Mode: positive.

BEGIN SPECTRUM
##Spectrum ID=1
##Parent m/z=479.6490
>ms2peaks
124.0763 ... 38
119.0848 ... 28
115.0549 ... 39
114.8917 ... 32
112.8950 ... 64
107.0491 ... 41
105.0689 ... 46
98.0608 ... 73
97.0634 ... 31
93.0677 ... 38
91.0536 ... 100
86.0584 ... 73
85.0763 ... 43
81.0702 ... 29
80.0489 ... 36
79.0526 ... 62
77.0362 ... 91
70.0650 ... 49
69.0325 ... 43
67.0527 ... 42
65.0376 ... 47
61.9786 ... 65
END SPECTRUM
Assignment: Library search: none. Formula: undetermined. By mass alone: 124.0763 C7H10NO+, 107.0491 C7H7O+, 85.0763 C4H9N2+, 81.0702 C6H9+, 70.0650 C4H8N+. Possible markers: 70.0650 (proline immonium). Observed at 182 s.

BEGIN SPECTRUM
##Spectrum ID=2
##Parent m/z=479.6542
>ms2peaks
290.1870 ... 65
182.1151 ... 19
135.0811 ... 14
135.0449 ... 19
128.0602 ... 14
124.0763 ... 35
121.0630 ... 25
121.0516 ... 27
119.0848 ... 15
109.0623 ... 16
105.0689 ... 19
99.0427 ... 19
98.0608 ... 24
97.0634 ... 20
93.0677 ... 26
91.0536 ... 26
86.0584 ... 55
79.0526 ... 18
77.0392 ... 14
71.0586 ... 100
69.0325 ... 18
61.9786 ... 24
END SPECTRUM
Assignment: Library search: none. Formula: undetermined. By mass alone: 124.0763 C7H10NO+. Observed at 183 s.

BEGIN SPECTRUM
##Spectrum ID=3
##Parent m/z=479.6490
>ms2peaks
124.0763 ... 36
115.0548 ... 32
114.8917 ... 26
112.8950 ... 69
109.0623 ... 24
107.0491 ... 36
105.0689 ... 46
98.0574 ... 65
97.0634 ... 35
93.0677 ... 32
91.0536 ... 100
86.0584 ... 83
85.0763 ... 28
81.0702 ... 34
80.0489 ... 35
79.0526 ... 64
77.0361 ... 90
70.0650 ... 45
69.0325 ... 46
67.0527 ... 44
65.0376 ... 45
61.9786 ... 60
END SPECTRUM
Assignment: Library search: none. Formula: undetermined. By mass alone: 124.0763 C7H10NO+, 107.0491 C7H7O+, 85.0763 C4H9N2+, 81.0702 C6H9+, 70.0650 C4H8N+. Possible markers: 70.0650 (proline immonium). Observed at 183 s.

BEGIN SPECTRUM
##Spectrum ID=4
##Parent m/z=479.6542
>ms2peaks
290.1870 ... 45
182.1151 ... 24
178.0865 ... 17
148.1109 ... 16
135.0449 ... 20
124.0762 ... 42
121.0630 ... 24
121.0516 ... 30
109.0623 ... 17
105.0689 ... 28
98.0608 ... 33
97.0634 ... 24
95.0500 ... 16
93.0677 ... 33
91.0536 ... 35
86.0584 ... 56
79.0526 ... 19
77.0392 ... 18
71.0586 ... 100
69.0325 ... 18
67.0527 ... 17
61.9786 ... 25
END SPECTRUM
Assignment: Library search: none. Formula: undetermined. By mass alone: 124.0762 C7H10NO+. Observed at 183 s.

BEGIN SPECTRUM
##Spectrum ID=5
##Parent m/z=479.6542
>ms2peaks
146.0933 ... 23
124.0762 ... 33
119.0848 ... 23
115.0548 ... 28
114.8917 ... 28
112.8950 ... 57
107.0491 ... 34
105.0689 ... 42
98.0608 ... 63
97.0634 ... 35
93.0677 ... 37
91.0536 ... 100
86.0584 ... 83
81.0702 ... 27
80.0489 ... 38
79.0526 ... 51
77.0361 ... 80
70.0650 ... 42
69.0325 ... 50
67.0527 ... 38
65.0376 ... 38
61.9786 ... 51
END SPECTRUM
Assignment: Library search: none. Formula: undetermined. By mass alone: 124.0762 C7H10NO+, 107.0491 C7H7O+, 81.0702 C6H9+, 70.0650 C4H8N+. Possible markers: 70.0650 (proline immonium). Observed at 183 s.

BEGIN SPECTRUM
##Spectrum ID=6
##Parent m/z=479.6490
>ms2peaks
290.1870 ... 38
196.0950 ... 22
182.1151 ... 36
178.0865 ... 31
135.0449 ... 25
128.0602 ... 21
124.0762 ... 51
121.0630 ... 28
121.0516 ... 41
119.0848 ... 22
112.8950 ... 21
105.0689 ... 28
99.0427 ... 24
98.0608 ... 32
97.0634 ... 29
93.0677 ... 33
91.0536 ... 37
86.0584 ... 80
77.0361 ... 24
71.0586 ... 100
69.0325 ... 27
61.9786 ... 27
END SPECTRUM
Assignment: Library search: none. Formula: undetermined. By mass alone: 124.0762 C7H10NO+. Observed at 184 s.

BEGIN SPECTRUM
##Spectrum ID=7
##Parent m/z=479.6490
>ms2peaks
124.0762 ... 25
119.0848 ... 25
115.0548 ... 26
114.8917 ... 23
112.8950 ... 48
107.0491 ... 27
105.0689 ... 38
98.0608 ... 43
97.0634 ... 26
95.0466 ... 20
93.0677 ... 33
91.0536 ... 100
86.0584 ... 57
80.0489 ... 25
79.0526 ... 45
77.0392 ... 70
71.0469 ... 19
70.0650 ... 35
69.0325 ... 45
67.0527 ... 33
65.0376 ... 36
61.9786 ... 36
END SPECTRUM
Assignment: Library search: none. Formula: undetermined. By mass alone: 124.0762 C7H10NO+, 107.0491 C7H7O+, 70.0650 C4H8N+. Possible markers: 70.0650 (proline immonium). Observed at 184 s.

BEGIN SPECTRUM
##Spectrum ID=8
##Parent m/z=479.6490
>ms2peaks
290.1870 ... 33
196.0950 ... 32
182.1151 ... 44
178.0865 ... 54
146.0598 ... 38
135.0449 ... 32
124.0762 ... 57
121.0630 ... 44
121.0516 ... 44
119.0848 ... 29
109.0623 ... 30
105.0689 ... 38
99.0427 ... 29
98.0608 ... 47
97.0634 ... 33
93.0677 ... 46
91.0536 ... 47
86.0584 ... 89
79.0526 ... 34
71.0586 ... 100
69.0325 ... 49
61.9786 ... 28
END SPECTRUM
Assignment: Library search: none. Formula: undetermined. By mass alone: 146.0598 C9H8NO+, 124.0762 C7H10NO+. Observed at 184 s.

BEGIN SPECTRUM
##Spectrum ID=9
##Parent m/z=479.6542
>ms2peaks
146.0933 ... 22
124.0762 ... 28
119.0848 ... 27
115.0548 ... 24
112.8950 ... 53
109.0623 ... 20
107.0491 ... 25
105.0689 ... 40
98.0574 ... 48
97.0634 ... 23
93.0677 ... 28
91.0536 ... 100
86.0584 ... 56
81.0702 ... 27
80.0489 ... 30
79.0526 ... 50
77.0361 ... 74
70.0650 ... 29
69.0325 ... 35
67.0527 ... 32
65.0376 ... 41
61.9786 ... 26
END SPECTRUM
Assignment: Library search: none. Formula: undetermined. By mass alone: 124.0762 C7H10NO+, 107.0491 C7H7O+, 81.0702 C6H9+, 70.0650 C4H8N+. Possible markers: 70.0650 (proline immonium). Observed at 184 s.

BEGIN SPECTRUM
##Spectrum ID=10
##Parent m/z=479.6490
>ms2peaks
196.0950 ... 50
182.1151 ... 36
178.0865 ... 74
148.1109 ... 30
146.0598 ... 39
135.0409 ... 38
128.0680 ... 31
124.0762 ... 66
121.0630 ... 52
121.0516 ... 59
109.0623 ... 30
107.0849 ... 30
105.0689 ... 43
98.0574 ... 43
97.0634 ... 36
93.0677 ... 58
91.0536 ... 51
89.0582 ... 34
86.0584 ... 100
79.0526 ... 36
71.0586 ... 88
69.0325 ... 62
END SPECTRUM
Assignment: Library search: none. Formula: undetermined. By mass alone: 146.0598 C9H8NO+, 124.0762 C7H10NO+. Observed at 185 s.

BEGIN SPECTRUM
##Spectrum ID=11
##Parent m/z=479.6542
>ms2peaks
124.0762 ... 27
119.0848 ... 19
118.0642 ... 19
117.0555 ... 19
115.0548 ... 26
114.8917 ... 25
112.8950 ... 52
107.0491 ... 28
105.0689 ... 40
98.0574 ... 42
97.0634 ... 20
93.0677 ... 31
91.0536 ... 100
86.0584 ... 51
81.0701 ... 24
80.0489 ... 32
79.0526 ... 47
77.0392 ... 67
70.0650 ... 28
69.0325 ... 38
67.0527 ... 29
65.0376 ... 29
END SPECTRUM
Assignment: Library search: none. Formula: undetermined. By mass alone: 124.0762 C7H10NO+, 107.0491 C7H7O+, 81.0701 C6H9+, 70.0650 C4H8N+. Possible markers: 70.0650 (proline immonium). Observed at 185 s.

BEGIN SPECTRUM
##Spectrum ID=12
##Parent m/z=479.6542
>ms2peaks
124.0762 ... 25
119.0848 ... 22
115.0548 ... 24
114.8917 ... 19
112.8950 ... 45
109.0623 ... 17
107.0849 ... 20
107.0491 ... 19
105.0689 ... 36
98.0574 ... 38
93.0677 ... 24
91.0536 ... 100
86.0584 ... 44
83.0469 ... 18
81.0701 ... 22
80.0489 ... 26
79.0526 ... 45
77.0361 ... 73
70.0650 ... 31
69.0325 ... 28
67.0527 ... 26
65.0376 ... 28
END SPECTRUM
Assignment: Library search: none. Formula: undetermined. By mass alone: 124.0762 C7H10NO+, 107.0491 C7H7O+, 81.0701 C6H9+, 70.0650 C4H8N+. Possible markers: 70.0650 (proline immonium). Observed at 185 s.

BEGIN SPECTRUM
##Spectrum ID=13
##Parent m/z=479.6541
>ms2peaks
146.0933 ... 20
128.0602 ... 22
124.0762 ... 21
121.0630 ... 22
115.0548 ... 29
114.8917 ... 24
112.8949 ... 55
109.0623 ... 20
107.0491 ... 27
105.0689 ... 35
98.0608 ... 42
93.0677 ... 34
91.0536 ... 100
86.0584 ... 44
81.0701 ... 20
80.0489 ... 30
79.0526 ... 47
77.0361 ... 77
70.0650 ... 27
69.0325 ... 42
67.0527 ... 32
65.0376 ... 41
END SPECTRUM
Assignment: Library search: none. Formula: undetermined. By mass alone: 124.0762 C7H10NO+, 107.0491 C7H7O+, 81.0701 C6H9+, 70.0650 C4H8N+. Possible markers: 70.0650 (proline immonium). Observed at 186 s.

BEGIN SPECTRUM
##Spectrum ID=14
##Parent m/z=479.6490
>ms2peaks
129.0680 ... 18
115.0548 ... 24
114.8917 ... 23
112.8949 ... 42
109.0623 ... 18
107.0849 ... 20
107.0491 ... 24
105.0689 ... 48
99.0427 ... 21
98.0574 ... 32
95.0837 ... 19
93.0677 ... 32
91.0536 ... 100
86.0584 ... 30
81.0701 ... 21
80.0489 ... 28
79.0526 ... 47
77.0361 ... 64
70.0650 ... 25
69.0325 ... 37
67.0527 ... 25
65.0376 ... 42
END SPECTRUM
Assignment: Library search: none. Formula: undetermined. By mass alone: 107.0491 C7H7O+, 81.0701 C6H9+, 70.0650 C4H8N+. Possible markers: 70.0650 (proline immonium). Observed at 187 s.

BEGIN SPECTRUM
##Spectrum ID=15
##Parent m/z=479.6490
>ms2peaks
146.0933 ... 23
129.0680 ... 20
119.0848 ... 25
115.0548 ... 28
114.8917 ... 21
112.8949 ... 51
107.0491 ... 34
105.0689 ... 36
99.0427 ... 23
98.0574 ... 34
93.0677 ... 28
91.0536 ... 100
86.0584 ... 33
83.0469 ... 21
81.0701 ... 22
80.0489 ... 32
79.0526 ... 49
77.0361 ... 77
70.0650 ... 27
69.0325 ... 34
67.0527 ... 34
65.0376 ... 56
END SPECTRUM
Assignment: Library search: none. Formula: undetermined. By mass alone: 107.0491 C7H7O+, 81.0701 C6H9+, 70.0650 C4H8N+. Possible markers: 70.0650 (proline immonium). Observed at 187 s.

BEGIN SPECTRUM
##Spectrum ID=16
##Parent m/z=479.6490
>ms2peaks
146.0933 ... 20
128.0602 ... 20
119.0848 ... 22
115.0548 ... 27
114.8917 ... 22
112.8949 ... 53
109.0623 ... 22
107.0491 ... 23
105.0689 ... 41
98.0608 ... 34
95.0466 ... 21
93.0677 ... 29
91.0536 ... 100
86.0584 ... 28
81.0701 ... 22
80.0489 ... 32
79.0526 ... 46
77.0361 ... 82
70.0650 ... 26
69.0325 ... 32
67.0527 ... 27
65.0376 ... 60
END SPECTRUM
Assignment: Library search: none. Formula: undetermined. By mass alone: 107.0491 C7H7O+, 81.0701 C6H9+, 70.0650 C4H8N+. Possible markers: 70.0650 (proline immonium). Observed at 188 s.

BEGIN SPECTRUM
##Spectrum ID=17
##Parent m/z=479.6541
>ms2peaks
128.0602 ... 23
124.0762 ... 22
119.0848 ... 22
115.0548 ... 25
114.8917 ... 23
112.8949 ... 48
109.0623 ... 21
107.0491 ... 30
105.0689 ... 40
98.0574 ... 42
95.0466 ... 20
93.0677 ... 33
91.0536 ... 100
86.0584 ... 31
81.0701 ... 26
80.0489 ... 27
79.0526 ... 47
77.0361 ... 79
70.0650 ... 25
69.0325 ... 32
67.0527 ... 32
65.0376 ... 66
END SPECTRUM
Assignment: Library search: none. Formula: undetermined. By mass alone: 124.0762 C7H10NO+, 107.0491 C7H7O+, 81.0701 C6H9+, 70.0650 C4H8N+. Possible markers: 70.0650 (proline immonium). Observed at 188 s.

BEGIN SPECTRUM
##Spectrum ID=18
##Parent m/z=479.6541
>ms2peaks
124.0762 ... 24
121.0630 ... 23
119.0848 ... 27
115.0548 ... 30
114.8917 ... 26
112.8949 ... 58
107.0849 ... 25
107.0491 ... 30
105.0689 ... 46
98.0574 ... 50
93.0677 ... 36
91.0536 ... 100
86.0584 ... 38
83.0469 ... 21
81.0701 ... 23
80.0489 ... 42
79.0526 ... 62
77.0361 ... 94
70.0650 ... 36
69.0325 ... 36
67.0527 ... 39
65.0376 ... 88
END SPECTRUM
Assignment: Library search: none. Formula: undetermined. By mass alone: 124.0762 C7H10NO+, 107.0491 C7H7O+, 81.0701 C6H9+, 70.0650 C4H8N+. Possible markers: 70.0650 (proline immonium). Observed at 189 s.

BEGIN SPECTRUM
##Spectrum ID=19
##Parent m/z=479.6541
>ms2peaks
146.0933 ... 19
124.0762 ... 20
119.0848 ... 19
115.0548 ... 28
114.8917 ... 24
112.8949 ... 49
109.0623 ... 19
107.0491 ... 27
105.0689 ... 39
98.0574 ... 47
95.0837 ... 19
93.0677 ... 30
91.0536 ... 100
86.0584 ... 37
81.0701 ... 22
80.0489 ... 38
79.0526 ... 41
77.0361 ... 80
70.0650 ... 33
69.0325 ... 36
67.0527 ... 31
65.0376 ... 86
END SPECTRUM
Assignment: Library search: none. Formula: undetermined. By mass alone: 124.0762 C7H10NO+, 107.0491 C7H7O+, 81.0701 C6H9+, 70.0650 C4H8N+. Possible markers: 70.0650 (proline immonium). Observed at 189 s.

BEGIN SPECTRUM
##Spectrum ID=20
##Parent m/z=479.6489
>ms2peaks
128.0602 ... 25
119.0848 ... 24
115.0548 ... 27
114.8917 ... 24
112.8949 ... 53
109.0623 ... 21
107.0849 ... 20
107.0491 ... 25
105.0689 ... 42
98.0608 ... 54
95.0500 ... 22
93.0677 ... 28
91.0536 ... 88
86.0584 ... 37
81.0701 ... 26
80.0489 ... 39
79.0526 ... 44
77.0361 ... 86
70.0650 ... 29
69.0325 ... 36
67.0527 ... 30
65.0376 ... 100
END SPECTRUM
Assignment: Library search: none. Formula: undetermined. By mass alone: 107.0491 C7H7O+, 81.0701 C6H9+, 70.0650 C4H8N+. Possible markers: 70.0650 (proline immonium). Observed at 190 s.

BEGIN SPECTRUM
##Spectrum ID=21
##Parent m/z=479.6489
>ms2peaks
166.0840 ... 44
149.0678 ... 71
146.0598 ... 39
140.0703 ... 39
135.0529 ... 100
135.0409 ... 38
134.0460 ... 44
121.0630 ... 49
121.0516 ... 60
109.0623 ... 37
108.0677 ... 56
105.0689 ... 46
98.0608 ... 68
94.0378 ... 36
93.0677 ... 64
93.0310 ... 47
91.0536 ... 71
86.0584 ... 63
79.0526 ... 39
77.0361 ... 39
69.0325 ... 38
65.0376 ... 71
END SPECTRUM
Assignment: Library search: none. Formula: undetermined. By mass alone: 146.0598 C9H8NO+, 140.0703 C7H10NO2+, 134.0460 C5H4N5+. Observed at 190 s.

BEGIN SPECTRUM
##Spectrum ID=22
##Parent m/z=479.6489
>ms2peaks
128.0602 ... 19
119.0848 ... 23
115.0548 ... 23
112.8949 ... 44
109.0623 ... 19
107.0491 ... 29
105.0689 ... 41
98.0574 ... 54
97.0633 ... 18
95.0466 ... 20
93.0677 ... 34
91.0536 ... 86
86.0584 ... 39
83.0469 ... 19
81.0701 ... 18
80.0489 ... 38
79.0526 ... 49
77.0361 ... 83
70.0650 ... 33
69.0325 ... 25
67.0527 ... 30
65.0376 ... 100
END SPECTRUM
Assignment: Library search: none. Formula: undetermined. By mass alone: 107.0491 C7H7O+, 81.0701 C6H9+, 70.0650 C4H8N+. Possible markers: 70.0650 (proline immonium). Observed at 190 s.

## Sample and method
Source given for the study: Water
Sample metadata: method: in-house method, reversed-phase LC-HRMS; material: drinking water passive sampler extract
Keywords: Network
